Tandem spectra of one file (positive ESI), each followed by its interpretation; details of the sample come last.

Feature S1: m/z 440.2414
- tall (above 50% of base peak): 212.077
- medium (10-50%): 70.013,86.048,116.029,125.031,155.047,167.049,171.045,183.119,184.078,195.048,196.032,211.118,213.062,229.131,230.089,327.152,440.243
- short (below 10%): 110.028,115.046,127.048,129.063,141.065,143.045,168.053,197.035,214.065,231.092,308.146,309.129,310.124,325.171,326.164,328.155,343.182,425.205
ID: Tentative formulas, best first: C18H38N3O7S+ 0.13. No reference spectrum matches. RT = 2.3 min

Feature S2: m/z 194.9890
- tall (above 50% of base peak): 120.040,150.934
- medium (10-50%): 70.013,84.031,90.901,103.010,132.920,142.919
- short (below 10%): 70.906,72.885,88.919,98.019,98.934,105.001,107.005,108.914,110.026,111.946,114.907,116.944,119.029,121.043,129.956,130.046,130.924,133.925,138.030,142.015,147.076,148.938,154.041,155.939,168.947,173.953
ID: Reads as inorganic or metal-containing ion. (p = 0.80). RT = 1.5 min

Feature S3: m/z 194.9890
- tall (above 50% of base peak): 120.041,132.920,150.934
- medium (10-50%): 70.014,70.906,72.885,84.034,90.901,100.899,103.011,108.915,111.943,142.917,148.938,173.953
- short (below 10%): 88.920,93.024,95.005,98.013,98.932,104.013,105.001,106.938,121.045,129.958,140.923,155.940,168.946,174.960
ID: Reads as inorganic or metal-containing ion. (p = 0.80). RT = 1.6 min

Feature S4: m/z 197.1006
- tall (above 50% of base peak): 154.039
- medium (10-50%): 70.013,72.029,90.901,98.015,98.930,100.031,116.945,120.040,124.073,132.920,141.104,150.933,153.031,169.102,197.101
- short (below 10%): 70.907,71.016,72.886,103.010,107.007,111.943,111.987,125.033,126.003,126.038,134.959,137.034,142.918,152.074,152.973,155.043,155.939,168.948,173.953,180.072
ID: No formula scored well. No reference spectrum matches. RT = 1.9 min

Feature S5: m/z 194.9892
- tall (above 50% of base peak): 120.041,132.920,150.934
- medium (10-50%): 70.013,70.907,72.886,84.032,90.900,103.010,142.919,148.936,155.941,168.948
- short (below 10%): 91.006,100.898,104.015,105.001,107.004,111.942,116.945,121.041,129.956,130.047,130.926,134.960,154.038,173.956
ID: Reads as inorganic or metal-containing ion. (p = 0.80). RT = 1.6 min

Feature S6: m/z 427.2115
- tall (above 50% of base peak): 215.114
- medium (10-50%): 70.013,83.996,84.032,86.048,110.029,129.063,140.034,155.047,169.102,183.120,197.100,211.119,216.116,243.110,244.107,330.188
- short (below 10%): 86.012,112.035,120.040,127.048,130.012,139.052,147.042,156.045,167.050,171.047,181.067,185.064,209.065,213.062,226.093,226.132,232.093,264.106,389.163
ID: Small ions: 169.102 C13H13+, 140.034 C6H6NO3+. No formula scored well. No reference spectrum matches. RT = 2.4 min

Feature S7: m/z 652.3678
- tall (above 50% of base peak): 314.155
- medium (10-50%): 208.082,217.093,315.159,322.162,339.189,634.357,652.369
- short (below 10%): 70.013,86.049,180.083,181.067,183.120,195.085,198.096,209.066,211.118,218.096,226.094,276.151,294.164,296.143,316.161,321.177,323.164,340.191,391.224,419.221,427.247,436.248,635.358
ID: Neutral losses: H2O to 634.357. No formula scored well. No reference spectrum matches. RT = 2.5 min

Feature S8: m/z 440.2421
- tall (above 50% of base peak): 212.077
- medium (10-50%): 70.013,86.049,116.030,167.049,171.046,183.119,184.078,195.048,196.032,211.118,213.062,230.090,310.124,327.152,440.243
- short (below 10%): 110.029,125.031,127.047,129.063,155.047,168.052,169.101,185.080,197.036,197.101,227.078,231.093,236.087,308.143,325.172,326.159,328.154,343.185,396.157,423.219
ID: Small ions: 169.101 C13H13+. Tentative formulas, best first: C18H38N3O7S+ 0.22. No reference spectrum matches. RT = 2.3 min

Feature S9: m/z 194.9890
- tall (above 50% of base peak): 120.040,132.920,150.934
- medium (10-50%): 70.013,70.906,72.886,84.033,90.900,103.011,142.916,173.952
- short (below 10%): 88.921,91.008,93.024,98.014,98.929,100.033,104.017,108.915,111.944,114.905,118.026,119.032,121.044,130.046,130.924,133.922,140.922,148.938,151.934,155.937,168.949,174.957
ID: Reads as inorganic or metal-containing ion. (p = 0.80). RT = 1.6 min

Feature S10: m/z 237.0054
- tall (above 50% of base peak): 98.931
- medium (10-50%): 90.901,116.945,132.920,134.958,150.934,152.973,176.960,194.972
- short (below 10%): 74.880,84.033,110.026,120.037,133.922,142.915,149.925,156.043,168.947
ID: Reads as inorganic or metal-containing ion. (p = 0.80). RT = 1.7 min

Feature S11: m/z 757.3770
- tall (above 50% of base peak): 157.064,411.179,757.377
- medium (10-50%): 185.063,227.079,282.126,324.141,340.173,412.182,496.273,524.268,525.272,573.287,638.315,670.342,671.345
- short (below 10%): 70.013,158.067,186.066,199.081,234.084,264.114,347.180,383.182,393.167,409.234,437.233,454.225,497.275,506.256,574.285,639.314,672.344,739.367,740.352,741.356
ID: Neutral losses: NH3 to 740.352, H2O to 739.367. No formula scored well. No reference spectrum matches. RT = 2.5 min

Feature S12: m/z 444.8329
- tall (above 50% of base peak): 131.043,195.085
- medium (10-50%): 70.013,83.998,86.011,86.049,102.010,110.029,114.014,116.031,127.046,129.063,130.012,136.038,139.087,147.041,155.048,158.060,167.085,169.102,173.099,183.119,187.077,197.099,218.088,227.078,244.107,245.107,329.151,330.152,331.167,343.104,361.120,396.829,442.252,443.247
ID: Neutral losses: CH4S to 396.829. Small ions: 169.102 C13H13+, 139.087 C7H11N2O+. No formula scored well. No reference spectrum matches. RT = 2.3 min

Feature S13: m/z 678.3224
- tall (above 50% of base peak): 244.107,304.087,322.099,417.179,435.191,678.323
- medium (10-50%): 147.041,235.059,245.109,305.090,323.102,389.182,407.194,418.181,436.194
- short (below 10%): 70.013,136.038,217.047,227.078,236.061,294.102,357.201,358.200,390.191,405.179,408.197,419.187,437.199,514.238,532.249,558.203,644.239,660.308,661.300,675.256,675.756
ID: Tentative formulas, best first: C40H44N3O7+ 0.11; C37H48N3O7S+ 0.09. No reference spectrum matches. RT = 2.0 min

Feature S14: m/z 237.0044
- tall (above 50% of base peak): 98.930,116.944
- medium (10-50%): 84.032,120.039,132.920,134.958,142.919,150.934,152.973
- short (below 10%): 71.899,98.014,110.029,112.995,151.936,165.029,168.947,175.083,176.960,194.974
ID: Reads as inorganic or metal-containing ion. (p = 0.80). RT = 1.7 min

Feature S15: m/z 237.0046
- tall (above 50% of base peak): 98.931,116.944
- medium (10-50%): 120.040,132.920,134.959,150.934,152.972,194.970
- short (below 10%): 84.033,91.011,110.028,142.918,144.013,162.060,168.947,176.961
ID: Reads as inorganic or metal-containing ion. (p = 0.80). RT = 1.8 min

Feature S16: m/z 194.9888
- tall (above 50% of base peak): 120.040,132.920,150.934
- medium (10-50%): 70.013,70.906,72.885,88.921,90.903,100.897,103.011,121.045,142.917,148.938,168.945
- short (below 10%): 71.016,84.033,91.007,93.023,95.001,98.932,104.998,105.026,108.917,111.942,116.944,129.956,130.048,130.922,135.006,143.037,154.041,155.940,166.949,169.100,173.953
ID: Reads as inorganic or metal-containing ion. (p = 0.80). RT = 1.7 min

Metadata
Source: Pseudomonas fluorescens
MS platform: impact HD
Study design: Four DSMZ bacterial strains were cultured in four DSMZ media at two temperatures and extracted with methanol or water by C18 SPE. The exometabolome was profiled by LC-MS/MS to validate the predicted ngercheumicin nonribosomal peptide cluster of Photobacterium galatheae.
Preparation in this study: Culture extracts by C18 SPE, resuspended in 80% methanol with amitriptyline standard; UltiMate 3000 UPLC, Kinetex C18 column (50x2.1 mm), Maxis Q-TOF, ESI positive, 5-100% acetonitrile gradient.
Setting: growth temperature 30 C
Medium: DSMZ medium 830
Extract: methanol
Strain: DSM 106121
Study: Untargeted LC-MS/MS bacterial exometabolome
Keywords: Natural products
